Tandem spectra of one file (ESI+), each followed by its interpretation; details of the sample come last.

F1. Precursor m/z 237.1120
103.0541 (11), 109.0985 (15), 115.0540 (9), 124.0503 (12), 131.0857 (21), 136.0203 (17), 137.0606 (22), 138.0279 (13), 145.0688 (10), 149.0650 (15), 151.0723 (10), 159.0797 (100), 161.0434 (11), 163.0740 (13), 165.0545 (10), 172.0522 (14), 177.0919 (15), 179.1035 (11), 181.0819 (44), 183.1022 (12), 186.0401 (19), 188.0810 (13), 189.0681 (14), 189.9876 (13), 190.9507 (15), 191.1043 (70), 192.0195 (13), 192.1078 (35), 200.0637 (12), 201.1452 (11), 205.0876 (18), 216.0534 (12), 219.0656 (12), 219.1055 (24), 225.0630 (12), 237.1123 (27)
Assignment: Composition C13H17O4+; not identified further. Much of the strong signal is not assigned to this ion. Elutes at 3.0 min.

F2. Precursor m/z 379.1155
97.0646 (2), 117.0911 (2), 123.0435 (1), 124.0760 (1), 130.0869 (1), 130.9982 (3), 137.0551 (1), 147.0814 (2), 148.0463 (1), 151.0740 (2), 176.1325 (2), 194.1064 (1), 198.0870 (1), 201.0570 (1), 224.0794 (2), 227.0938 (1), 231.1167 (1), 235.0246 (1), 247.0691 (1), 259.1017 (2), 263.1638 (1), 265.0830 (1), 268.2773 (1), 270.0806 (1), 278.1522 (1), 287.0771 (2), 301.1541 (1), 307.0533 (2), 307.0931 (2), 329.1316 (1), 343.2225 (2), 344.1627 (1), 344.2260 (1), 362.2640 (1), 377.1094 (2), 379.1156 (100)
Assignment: Tentative composition C20H20NaO6+. This ion alone may not settle the call. Elutes at 3.0 min.

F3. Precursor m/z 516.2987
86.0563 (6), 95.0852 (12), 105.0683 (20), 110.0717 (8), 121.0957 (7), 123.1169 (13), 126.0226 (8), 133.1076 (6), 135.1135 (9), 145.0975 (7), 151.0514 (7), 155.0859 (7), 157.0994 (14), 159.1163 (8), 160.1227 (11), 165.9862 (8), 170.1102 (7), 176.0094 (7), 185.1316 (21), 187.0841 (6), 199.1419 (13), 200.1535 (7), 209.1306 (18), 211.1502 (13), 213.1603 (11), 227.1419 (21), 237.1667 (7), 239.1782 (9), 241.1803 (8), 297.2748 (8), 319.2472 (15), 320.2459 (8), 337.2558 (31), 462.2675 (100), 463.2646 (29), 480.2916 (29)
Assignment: Tentatively Taurocholic acid, CC(CCC(=O)NCCS(=O)(=O)O)C1CCC2C3C(O)CC4CC(O)CCC4(C)C3CC(O)C12C or a related isomer (C26H45NO7S, [M+H]+). Likely class: Steroids and steroid derivatives. Elutes at 3.0 min.
Fragment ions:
  462.2675 C26H40NO4S+ loss of 3 H2O
  337.2558 C21H37OS+
  319.2472 C17H35O5+
  241.1803 C14H25O3+
  237.1667 C15H25S+
  185.1316 C14H17+
  159.1163 C12H15+
  155.0859 C12H11+
  126.0226 C2H8NO3S+
  123.1169 C9H15+
  95.0852 C7H11+
Chance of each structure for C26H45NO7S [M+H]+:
  CC(CCC(=O)NCCS(=O)(=O)O)C1CCC2C3(O)CCC4CC(O)CCC4(C)C3CC(O)C12C, p=0.05
  taurohyocholic acid, CC(CCC(=O)NCCS(=O)(=O)O)C1CCC2C3C(O)C(O)C4CC(O)CCC4(C)C3CCC12C, p=0.04
  Taurocholic acid, CC(CCC(=O)NCCS(=O)(=O)O)C1CCC2C3C(O)CC4CC(O)CCC4(C)C3CC(O)C12C, p=0.03
  other, p=0.88

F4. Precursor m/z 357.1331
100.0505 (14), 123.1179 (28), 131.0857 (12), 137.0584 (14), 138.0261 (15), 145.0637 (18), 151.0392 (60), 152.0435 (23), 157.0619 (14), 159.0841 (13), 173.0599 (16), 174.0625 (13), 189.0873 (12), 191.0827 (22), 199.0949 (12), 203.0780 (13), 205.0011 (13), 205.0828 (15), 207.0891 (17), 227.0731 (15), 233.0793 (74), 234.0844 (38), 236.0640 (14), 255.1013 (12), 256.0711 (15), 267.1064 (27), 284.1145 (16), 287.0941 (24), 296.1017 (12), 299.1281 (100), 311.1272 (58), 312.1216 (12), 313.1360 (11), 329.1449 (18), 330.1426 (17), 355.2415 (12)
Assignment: Likely formula C20H20O6 ([M+H]+, ion C20H21O6+). Elutes at 3.0 min.

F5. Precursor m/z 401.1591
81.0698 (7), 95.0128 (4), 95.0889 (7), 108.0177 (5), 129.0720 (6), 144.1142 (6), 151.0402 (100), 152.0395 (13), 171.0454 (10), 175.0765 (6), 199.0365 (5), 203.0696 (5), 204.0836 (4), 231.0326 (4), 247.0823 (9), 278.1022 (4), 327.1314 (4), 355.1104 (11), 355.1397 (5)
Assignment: Tentative composition C22H25O7+. This scan alone may not settle the call. Elutes at 3.1 min.

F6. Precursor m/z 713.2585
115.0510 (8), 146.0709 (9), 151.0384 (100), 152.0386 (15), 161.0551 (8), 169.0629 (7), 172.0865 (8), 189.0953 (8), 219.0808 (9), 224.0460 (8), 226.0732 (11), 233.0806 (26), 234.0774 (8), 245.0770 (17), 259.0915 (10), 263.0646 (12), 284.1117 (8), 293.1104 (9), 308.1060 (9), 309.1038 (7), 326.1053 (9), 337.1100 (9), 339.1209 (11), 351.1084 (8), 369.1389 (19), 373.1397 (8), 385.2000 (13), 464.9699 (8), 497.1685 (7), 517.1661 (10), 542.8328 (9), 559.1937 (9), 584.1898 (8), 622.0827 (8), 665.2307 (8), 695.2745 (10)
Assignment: Low-mass fragments fit 172.0865 C10H10N3+, 146.0709 C8H8N3+. Elutes at 3.1 min.

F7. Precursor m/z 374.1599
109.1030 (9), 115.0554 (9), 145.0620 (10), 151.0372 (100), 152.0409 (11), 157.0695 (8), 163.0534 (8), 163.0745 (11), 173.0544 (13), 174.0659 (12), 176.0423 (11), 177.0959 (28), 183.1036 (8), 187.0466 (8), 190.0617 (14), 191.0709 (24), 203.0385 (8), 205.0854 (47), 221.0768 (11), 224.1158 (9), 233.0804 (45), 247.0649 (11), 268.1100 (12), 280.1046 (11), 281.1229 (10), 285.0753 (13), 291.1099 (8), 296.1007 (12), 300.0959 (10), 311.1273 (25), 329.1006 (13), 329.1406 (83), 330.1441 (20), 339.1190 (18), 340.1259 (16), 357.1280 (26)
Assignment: Composition C20H24NO6+; not identified further. Elutes at 3.1 min.

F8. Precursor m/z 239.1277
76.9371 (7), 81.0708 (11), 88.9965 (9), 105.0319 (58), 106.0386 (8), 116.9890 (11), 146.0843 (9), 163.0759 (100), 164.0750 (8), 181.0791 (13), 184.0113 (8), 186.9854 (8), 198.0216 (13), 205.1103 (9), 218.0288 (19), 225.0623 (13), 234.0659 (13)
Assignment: Tentative composition C13H19O4+. This spectrum alone may not be enough to confirm it. Much of the strong signal is not assigned to this ion. Elutes at 3.1 min.

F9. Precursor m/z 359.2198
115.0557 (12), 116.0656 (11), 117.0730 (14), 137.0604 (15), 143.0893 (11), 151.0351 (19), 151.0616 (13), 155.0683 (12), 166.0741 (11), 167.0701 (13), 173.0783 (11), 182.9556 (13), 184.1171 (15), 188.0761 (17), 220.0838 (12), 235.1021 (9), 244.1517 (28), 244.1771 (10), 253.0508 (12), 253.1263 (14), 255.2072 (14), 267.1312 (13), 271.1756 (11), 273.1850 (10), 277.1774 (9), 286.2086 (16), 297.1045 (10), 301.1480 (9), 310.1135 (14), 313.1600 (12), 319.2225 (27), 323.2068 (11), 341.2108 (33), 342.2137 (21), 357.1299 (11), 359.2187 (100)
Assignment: Tentative composition C20H32NaO4+. Elutes at 3.2 min.

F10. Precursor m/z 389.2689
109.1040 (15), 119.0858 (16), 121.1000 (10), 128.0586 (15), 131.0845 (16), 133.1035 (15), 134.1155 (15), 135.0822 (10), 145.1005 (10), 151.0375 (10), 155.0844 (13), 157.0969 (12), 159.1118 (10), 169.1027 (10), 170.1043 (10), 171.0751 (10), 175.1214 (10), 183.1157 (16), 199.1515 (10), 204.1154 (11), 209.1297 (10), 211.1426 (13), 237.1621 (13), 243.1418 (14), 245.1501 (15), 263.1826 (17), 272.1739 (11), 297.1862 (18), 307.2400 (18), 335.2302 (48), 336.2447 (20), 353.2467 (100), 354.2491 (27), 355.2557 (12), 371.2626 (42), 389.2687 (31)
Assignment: Composition C24H37O4+; not identified further. Elutes at 3.3 min.

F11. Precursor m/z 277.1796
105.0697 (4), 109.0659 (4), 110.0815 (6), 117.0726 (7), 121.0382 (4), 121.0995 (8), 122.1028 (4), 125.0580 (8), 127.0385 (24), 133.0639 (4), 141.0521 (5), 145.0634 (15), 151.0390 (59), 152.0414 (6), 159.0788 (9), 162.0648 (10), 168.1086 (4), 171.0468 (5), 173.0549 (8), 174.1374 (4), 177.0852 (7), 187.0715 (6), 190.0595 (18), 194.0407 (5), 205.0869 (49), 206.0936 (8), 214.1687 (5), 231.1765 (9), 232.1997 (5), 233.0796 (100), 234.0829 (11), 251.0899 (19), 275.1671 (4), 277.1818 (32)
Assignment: Tentative composition C17H25O3+. Elutes at 3.3 min.

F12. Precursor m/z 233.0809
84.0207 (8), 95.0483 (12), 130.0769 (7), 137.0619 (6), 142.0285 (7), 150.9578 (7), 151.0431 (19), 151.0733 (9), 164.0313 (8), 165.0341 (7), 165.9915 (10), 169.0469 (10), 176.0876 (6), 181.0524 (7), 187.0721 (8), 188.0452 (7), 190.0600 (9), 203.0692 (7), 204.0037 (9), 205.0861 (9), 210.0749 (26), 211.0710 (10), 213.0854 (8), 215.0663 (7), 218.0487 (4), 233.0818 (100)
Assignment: Composition C13H13O4+; not identified further. Elutes at 3.3 min.

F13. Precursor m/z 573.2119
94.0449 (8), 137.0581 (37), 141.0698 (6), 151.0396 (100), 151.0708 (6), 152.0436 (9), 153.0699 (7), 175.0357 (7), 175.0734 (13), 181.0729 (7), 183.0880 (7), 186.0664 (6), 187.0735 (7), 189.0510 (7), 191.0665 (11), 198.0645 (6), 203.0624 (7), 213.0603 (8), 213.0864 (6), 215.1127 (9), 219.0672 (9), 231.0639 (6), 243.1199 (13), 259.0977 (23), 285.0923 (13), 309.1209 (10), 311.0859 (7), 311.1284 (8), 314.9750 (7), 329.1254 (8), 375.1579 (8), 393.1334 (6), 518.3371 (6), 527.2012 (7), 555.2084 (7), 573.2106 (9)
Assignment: Tentative composition C29H29F4N4O4+. Elutes at 3.3 min.
Fragment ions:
  573.2106 C29H29F4N4O4+ (precursor)
  329.1254 C19H16F3N2+
  259.0977 C16H11N4+
  213.0864 C9H13N2O4+
  191.0665 C12H9F2+
  189.0510 C12H7F2+
  187.0735 C10H10F3+
  175.0734 C9H10F3+
  153.0699 C12H9+
  151.0708 C4H11N2O4+
  141.0698 C11H9+

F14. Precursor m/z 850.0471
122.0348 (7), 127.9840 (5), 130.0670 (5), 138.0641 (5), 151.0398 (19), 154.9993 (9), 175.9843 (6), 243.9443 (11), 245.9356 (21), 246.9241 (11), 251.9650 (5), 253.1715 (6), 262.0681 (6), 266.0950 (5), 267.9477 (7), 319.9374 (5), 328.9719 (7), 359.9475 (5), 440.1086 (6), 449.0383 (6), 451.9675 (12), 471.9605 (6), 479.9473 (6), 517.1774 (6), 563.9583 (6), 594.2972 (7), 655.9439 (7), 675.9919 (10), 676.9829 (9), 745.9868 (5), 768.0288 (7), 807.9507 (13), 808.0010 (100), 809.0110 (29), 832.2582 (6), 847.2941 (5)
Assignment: Precursor loses C3H6 to 808.0010. Low-mass fragments fit 122.0348 C5H4N3O+. Elutes at 3.4 min.

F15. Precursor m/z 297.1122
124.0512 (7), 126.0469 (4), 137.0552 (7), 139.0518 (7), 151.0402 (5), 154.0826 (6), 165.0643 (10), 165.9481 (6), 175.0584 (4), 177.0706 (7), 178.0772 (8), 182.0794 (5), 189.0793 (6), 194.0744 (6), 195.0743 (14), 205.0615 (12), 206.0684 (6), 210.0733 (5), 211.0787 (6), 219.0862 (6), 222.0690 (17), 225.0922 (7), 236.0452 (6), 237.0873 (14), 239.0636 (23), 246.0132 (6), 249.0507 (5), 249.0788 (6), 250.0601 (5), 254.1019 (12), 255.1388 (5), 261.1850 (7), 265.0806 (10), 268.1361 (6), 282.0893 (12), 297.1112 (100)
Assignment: Tentative composition C18H17O4+. Elutes at 3.5 min.

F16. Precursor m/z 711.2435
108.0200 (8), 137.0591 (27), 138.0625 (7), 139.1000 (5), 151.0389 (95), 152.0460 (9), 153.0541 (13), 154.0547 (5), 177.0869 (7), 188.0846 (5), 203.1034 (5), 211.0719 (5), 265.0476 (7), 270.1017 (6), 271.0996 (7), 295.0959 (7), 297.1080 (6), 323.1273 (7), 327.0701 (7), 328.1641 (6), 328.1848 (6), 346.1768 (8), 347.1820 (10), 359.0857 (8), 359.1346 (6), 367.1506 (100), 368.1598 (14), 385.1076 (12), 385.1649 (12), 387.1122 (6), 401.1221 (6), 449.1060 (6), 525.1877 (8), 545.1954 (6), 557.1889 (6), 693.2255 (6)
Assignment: Tentative composition C40H39O12+. This spectrum alone may not be enough to confirm it. Elutes at 3.6 min.
Fragment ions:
  545.1954 C35H29O6+
  449.1060 C21H21O11+
  401.1221 C21H21O8+
  385.1649 C22H25O6+
  385.1076 C24H17O5+
  359.1346 C16H23O9+
  327.0701 C14H15O9+
  323.1273 C20H19O4+
  295.0959 C18H15O4+
  153.0541 C8H9O3+
  151.0389 C8H7O3+
  137.0591 C8H9O2+
